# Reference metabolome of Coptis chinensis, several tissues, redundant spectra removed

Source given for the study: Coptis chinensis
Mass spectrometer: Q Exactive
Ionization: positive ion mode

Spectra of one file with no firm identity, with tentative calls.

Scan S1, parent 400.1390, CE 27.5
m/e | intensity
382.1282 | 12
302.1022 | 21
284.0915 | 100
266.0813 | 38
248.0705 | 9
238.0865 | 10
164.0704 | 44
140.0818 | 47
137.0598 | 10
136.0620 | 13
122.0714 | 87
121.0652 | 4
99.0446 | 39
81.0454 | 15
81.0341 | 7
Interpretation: Losses from the precursor: H2O to 382.1282, C6H10O5 to 238.0865. By mass alone: 140.0818 C6H10N3O+, 136.0620 C5H6N5+, 122.0714 C6H8N3+, 99.0446 C5H7O2+, 81.0454 C4H5N2+, 81.0341 C5H5O+.

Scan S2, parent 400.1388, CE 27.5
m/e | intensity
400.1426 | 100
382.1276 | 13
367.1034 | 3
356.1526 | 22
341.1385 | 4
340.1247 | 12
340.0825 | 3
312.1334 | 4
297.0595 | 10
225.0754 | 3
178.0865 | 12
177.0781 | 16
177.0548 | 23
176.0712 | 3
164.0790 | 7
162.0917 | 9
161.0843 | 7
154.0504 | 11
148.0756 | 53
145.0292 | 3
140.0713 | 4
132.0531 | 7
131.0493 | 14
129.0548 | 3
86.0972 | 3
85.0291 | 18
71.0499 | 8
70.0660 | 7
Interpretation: Losses from the precursor: H2O to 382.1276. By mass alone: 154.0504 C7H8NO3+, 140.0713 C7H10NO2+, 129.0548 C6H9O3+, 85.0291 C4H5O2+.

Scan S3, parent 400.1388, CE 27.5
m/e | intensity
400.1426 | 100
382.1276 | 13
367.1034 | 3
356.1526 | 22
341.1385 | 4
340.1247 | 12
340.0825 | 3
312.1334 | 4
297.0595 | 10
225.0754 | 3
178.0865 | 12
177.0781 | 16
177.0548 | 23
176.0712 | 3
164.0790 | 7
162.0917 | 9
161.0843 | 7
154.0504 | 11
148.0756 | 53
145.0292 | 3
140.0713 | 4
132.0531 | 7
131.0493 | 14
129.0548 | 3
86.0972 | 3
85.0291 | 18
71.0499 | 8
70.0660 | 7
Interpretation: Losses from the precursor: H2O to 382.1276. By mass alone: 154.0504 C7H8NO3+, 140.0713 C7H10NO2+, 129.0548 C6H9O3+, 85.0291 C4H5O2+.

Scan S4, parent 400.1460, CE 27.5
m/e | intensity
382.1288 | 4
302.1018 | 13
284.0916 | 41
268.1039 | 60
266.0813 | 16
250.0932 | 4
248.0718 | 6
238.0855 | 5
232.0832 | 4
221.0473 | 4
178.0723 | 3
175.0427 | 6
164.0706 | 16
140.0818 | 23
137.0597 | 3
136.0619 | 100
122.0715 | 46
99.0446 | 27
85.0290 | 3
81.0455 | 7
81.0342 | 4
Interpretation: Losses from the precursor: C5H8O4 to 268.1039. By mass alone: 140.0818 C6H10N3O+, 136.0619 C5H6N5+, 122.0715 C6H8N3+, 99.0446 C5H7O2+. Ranked ion formulas (unconfirmed): C15H22N5O8+ (score 0.32, explains 82%).

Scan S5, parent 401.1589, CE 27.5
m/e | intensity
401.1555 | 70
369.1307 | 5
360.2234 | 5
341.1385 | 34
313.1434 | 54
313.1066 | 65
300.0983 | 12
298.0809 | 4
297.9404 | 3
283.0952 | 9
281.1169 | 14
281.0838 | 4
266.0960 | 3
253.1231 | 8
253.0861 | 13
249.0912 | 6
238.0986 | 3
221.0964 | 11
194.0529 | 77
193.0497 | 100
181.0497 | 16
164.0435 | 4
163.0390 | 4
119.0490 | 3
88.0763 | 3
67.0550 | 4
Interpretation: Losses from the precursor: C2H4O2 to 341.1385, C6H12O6 to 221.0964.

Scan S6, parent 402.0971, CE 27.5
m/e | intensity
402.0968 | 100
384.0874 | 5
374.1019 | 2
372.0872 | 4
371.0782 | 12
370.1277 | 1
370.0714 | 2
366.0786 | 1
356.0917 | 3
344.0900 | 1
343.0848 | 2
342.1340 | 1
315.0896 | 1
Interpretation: Losses from the precursor: H2O to 384.0874, CO to 374.1019, CH2O to 372.0872, CH2O2 to 356.0917. Ranked ion formulas (unconfirmed): C23H16NO6+ (score 0.89, explains 80%). Top candidate: [M+H]+ of C23H15NO6. If C23H16NO6+: fragments: 384.0874 C23H14NO5+, 374.1019 C22H16NO5+, 372.0872 C22H14NO5+, 370.0714 C22H12NO5+, 356.0917 C22H14NO4+.

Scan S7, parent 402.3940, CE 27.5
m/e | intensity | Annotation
402.3940 | 100 | precursor
384.3830 | 5 | C24H50NO2+ (H2O lost)
340.3573 | 70 | C22H46NO+ (C2H6O2 lost)
102.0919 | 14 | C5H12NO+
88.0763 | 21 | C4H10NO+
71.0863 | 2 | 
70.0659 | 8 | C4H8N+
57.0709 | 4 | C4H9+
Interpretation: [M+H]+ of C24H51NO3; a weak lead is 2-[2-(2-hydroxyethoxy)ethyl-octadecylamino]ethanol, CCCCCCCCCCCCCCCCCCN(CCO)CCOCCO or something close to it. Class: Organonitrogen compounds.
Ranked candidates for C24H51NO3 [M+H]+: 2-[2-(2-hydroxyethoxy)ethyl-octadecylamino]ethanol, CCCCCCCCCCCCCCCCCCN(CCO)CCOCCO: 0.64; not listed: 0.36

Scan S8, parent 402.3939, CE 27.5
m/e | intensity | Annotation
402.3940 | 100 | precursor
384.3840 | 4 | C24H50NO2+ (H2O lost)
340.3574 | 67 | C22H46NO+ (C2H6O2 lost)
102.0918 | 12 | C5H12NO+
88.0763 | 23 | C4H10NO+
71.0862 | 3 | C5H11+
70.0659 | 10 | C4H8N+
57.0709 | 5 | C4H9+
Interpretation: [M+H]+ of C24H51NO3; a weak lead is 2-[2-(2-hydroxyethoxy)ethyl-octadecylamino]ethanol, CCCCCCCCCCCCCCCCCCN(CCO)CCOCCO or something close to it. Class: Organonitrogen compounds.
Ranked candidates for C24H51NO3 [M+H]+: 2-[2-(2-hydroxyethoxy)ethyl-octadecylamino]ethanol, CCCCCCCCCCCCCCCCCCN(CCO)CCOCCO: 0.64; not listed: 0.36

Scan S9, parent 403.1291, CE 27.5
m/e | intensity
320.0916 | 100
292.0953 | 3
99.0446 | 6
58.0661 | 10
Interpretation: By mass alone: 99.0446 C5H7O2+. Ranked ion formulas (unconfirmed): C23H19N2O5+ (score 0.32, explains 69%).

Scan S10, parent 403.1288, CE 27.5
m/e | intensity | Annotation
403.1292 | 100 | precursor
388.1053 | 20 | C22H16N2O5+•
387.0975 | 56 | C22H15N2O5+ (CH4 lost)
373.0816 | 22 | C21H13N2O5+ (C2H6 lost)
371.1044 | 10 | C22H15N2O4+ (CH4O lost)
359.1026 | 21 | C21H15N2O4+ (C2H4O lost)
334.1063 | 4 | C20H16NO4+ (C3H3NO lost)
Interpretation: Ion C23H19N2O5+, likely [M+H]+ of C23H18N2O5; structure open.
Ranked candidates for C23H18N2O5 [M+H]+: COc1ccc(-c2cc(=O)c3cc(NC(=O)c4cccnc4)ccc3o2)cc1OC: 0.26; COc1ccc(OC)c2c1c(OC)cc1c(=O)cc(-c3ccc4nc[nH]c4c3)oc12: 0.19; COc1ccc(-c2cc(=O)c3cc(NC(=O)c4ccncc4)ccc3o2)cc1OC: 0.11; 2-(1H-indazol-5-yl)-6,7,10-trimethoxybenzo[h]chromen-4-one, COc1ccc(OC)c2c1c(OC)cc1c(=O)cc(-c3ccc4[nH]ncc4c3)oc12: 0.10; not listed: 0.34

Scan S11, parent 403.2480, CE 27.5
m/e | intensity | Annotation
403.2492 | 100 | precursor
385.2897 | 8 | 
385.2366 | 33 | C24H33O4+ (H2O lost)
367.2282 | 26 | C24H31O3+ (2 H2O lost)
173.1327 | 13 | C13H17+
171.1170 | 17 | C13H15+
169.1010 | 11 | C13H13+
159.1167 | 14 | C12H15+
157.1017 | 15 | C12H13+
145.1011 | 21 | C11H13+
143.0856 | 17 | C11H11+
133.1010 | 18 | C10H13+
131.0858 | 21 | C10H11+
129.0704 | 12 | C10H9+
119.0860 | 21 | C9H11+
117.0704 | 16 | C9H9+
109.1014 | 7 | C8H13+
109.0288 | 23 | C6H5O2+
107.0861 | 20 | C8H11+
105.0704 | 18 | C8H9+
95.0862 | 19 | C7H11+
93.0704 | 18 | C7H9+
91.0548 | 16 | C7H7+
81.0707 | 24 | C6H9+
81.0341 | 15 | C5H5O+
79.0550 | 19 | C6H7+
69.0706 | 13 | C5H9+
67.0551 | 23 | C5H7+
Interpretation: Ion C24H35O5+, likely [M+H]+ of C24H34O5; structure open.
Ranked candidates for C24H34O5 [M+H]+: Macrolactin A, CC1CCCC=CC=CC(O)CC(O)CC=CC=CC(O)CC=CC=CC(=O)O1: 0.10; Gamabufotalin, CC12CCC(O)CC1CCC1C2C(O)CC2(C)C(c3ccc(=O)oc3)CCC12O: 0.09; Telocinobufagin, CC12CCC(O)CC1(O)CCC1C2CCC2(C)C(c3ccc(=O)oc3)CCC12O: 0.07; 19-Hydroxybufalin, CC12CCC3C(CCC4CC(O)CCC43CO)C1(O)CCC2c1ccc(=O)oc1: 0.06; Bufogenin B, CC12CCC(O)CC1CCC1C2CCC2(C)C(c3ccc(=O)oc3)C(O)CC12O: 0.04; not listed: 0.64

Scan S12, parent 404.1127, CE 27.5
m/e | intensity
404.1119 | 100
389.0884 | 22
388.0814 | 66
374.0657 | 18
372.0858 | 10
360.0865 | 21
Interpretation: Losses from the precursor: CH4O to 372.0858. Ranked ion formulas (unconfirmed): C23H18NO6+ (score 0.83, explains 79%); C15H22N3O8S+ (score 0.14, explains 89%). If C23H18NO6+: main product ions: 388.0814 C22H14NO6+, 374.0657 C21H12NO6+, 372.0858 C22H14NO5+, 360.0865 C21H14NO5+.

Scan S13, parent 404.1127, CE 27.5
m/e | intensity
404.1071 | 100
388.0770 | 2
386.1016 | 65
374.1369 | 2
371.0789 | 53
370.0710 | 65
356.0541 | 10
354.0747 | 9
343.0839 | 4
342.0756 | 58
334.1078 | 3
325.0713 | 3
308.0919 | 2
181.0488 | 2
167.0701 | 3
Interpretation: Losses from the precursor: H2O to 386.1016. Ranked ion formulas (unconfirmed): C23H18NO6+ (score 0.76, explains 82%); C15H22N3O8S+ (score 0.15, explains 92%). Top candidate: [M+H]+ of C23H17NO6. If C23H18NO6+: main product ions: 386.1016 C23H16NO5+, 370.0710 C22H12NO5+, 342.0756 C21H12NO4+, 334.1078 C20H16NO4+, 325.0713 C18H13O6+, 167.0701 C9H11O3+.

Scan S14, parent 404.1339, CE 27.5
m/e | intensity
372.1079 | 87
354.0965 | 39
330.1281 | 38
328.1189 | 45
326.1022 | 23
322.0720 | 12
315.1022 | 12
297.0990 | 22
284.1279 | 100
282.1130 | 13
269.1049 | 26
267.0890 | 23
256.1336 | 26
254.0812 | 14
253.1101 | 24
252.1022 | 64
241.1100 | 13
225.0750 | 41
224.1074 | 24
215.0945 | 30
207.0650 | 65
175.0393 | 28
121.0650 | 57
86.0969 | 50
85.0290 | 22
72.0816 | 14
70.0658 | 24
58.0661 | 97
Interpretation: Losses from the precursor: CH4O to 372.1079. By mass alone: 121.0650 C8H9O+, 86.0969 C5H12N+, 85.0290 C4H5O2+, 70.0658 C4H8N+.

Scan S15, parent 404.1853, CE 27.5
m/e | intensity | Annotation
404.1854 | 100 | precursor
389.1615 | 3 | 
388.1534 | 4 | C24H22NO4+ (CH4 lost)
374.1385 | 16 | C23H20NO4+ (C2H6 lost)
360.1571 | 4 | 
360.1225 | 65 | C22H18NO4+ (C3H8 lost)
330.1124 | 5 | C21H16NO3+ (C4H10O lost)
329.1043 | 7 | C21H15NO3+•
328.0971 | 4 | 
136.0620 | 4 | 
121.0649 | 7 | C8H9O+
105.0702 | 13 | C8H9+
93.0707 | 3 | C7H9+
69.0341 | 2 | 
Interpretation: Best ion formula, uncertain: C25H26NO4+.
Ranked candidates for C25H25NO4 [M+H]+: CCN(CC)c1ccc2c(c1)OC1C=C(OC)C=CC1C21OC(=O)c2ccccc21: 0.17; not listed: 0.83
